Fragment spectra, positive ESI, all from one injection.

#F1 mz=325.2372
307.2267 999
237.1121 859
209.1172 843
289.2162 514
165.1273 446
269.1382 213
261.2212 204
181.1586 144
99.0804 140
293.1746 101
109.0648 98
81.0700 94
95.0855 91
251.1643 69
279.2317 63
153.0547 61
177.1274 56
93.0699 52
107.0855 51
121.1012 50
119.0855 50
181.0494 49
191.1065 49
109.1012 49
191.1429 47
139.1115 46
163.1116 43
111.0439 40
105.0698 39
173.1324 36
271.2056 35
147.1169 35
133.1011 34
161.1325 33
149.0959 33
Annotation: Fragments: 307.2267 C19H31O3+, 289.2162 C19H29O2+, 209.1172 C12H17O3+. C19H33O4+; most likely C19H32O4 as [M+H]+. No structure assigned. RT 10.1 min.

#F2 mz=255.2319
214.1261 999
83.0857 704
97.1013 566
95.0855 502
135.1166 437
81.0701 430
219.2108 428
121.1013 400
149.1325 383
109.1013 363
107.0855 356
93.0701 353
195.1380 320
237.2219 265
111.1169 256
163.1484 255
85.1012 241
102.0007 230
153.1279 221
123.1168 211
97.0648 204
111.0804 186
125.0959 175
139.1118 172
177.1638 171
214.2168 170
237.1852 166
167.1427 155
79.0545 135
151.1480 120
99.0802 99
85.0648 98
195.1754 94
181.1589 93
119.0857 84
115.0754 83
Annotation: Fragments: 219.2108 C16H27+, 135.1166 C10H15+, 97.1013 C7H13+, 95.0855 C7H11+, 83.0857 C6H11+, 81.0701 C6H9+. Composition C16H31O2+; not identified further. Class: Fatty Acyls. RT 10.2 min.

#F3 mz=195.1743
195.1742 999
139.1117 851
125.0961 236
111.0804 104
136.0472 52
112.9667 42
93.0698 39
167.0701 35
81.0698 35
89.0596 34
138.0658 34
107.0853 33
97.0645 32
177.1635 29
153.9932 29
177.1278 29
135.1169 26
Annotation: Fragments: 139.1117 C9H15O+, 125.0961 C8H13O+, 111.0804 C7H11O+, 93.0698 C7H9+, 81.0698 C6H9+. C13H23O+; most likely C13H22O as [M+H]+. No structure assigned. RT 10.2 min.

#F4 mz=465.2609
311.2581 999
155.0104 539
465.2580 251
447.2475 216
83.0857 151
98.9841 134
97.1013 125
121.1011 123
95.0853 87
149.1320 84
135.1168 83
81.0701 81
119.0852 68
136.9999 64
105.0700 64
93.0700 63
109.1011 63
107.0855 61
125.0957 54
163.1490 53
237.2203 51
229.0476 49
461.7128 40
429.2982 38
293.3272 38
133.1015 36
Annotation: Main product ions: 311.2581 C19H35O3+, 155.0104 C3H8O5P+, 121.1011 C9H13+, 98.9841 H4O4P+, 97.1013 C7H13+, 83.0857 C6H11+. A weak lead: LPG 16:1, C22H43O9P, [M+H-H2O]+. RT 10.3 min.

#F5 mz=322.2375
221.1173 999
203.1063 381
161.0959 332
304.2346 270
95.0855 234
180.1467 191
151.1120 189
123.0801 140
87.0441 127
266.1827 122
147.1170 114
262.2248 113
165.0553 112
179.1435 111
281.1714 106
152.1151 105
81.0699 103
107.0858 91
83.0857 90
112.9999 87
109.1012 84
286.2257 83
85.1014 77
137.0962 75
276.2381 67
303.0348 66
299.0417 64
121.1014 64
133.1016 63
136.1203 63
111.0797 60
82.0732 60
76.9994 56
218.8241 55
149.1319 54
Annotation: Candidate ion formulas, none certain: C19H32NO3+, score 0.65. Top candidate: [M+H]+ of C19H31NO3. Under C19H32NO3+: fragment formulas: 221.1173 C13H17O3+, 161.0959 C11H13O+, 151.1120 C10H15O+, 95.0855 C7H11+. RT 10.4 min.

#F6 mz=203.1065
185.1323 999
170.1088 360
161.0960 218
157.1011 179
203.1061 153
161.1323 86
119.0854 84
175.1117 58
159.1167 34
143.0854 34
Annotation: Peaks explained: 161.0960 C11H13O+, 157.1011 C12H13+. Composition C13H15O2+; not identified further. RT 10.4 min.

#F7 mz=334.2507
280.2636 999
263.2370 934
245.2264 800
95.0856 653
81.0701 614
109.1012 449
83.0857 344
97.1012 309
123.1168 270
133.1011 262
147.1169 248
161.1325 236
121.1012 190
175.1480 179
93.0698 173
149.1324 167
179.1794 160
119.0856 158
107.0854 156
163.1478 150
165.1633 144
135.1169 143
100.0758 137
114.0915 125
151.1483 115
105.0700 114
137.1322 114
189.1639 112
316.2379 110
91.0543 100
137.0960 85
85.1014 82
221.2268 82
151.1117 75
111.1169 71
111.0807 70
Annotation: By mass alone: 109.1012 C8H13+, 95.0856 C7H11+, 81.0701 C6H9+. RT 10.4 min.

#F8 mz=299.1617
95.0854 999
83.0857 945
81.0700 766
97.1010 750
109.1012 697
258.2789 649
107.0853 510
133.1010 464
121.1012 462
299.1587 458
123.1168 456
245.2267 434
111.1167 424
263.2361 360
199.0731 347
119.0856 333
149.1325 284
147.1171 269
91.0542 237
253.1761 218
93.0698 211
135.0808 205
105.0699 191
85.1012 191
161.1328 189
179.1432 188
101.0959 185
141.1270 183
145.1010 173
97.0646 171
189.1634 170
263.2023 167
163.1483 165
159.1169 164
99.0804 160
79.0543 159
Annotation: Ion formula probably C12H28O6P+. Possibly formed in the source. RT 10.5 min.

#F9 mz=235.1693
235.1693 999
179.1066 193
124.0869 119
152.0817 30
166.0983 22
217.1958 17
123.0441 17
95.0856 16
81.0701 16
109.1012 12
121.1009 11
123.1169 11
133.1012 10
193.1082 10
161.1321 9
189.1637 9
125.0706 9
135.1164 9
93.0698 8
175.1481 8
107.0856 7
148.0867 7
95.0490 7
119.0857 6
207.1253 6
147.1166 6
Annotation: Assigned ions: 179.1066 C11H15O2+, 123.0441 C7H7O2+. C15H23O2+; most likely C15H22O2 as [M+H]+. No structure assigned. RT 10.5 min.

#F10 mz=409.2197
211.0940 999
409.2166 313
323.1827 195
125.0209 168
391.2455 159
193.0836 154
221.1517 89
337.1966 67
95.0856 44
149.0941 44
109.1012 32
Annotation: Main product ions: 323.1827 C16H28NaO5+, 211.0940 C9H16NaO4+, 125.0209 C4H6NaO3+. C20H34NaO7+; most likely C20H34O7 as [M+Na]+. No structure assigned. RT 10.5 min.

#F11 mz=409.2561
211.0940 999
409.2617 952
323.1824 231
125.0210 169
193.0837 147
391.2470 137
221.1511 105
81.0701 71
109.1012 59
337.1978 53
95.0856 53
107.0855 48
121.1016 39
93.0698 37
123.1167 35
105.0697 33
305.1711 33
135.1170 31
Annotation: Candidate ion formulas, none certain: C21H38NaO6+, score 0.25. By mass alone: 109.1012 C8H13+, 95.0856 C7H11+, 81.0701 C6H9+. RT 10.5 min.

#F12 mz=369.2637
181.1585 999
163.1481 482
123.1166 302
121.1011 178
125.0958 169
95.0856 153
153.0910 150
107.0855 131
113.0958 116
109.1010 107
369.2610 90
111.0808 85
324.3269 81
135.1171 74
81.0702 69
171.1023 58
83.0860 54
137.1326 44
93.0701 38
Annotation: Fragments: 181.1585 C12H21O+, 163.1481 C12H19+, 125.0958 C8H13O+, 123.1166 C9H15+, 121.1011 C9H13+, 95.0856 C7H11+. Ion formula probably C21H37O5+. RT 10.5 min.
Structure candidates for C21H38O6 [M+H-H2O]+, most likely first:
0.30 CCC(=O)C(C)C(O)C(C)C(=O)OC1C(C)C(C(C)C)OC(O)(CC)C1C
0.70 other

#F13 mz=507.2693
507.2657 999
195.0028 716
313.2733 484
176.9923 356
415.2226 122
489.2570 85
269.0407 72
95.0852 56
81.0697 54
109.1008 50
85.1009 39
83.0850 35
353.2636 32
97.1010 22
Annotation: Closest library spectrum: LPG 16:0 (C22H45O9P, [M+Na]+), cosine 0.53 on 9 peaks; too weak to name it. By mass alone: 109.1008 C8H13+, 95.0852 C7H11+, 81.0697 C6H9+. RT 10.5 min.

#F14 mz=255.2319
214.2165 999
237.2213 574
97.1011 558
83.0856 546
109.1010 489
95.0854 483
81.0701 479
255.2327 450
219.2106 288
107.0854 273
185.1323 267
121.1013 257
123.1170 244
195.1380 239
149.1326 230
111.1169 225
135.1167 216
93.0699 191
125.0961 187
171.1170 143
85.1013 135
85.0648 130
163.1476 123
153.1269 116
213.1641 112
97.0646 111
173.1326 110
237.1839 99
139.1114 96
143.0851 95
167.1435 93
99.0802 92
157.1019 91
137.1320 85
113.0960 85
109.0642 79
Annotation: Main product ions: 237.2213 C16H29O+, 109.1010 C8H13+, 97.1011 C7H13+, 95.0854 C7H11+, 83.0856 C6H11+, 81.0701 C6H9+. Composition C16H31O2+; not identified further. Class: Fatty Acyls. RT 10.5 min.

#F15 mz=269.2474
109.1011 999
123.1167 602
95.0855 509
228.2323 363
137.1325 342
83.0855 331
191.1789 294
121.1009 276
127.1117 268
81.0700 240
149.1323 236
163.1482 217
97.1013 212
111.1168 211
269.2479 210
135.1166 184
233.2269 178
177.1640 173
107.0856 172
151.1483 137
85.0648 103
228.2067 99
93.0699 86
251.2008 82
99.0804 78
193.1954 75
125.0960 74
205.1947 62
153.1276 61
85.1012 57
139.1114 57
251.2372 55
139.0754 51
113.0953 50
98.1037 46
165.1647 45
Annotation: Fragments: 137.1325 C10H17+, 123.1167 C9H15+, 109.1011 C8H13+, 95.0855 C7H11+. C17H33O2+; most likely C17H32O2 as [M+H]+. No structure assigned. RT 10.6 min.

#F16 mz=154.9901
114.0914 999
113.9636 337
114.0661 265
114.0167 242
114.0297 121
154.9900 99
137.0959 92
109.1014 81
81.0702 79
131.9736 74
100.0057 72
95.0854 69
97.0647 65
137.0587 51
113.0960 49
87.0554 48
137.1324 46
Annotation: No confident match or formula. RT 10.6 min.

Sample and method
Source given for the study: environmental samples
Acquired on: Q Exactive
Preparation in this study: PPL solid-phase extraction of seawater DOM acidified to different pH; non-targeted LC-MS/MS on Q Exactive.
This injection: material: seawater dissolved organic matter; setting: coastal pier, seawater; extract: PPL solid-phase extraction at pH 4; treatment: sample pH 4 before extraction
Project: Non-targted LC-MS/MS of SIO Pier DOM samples pH-opti
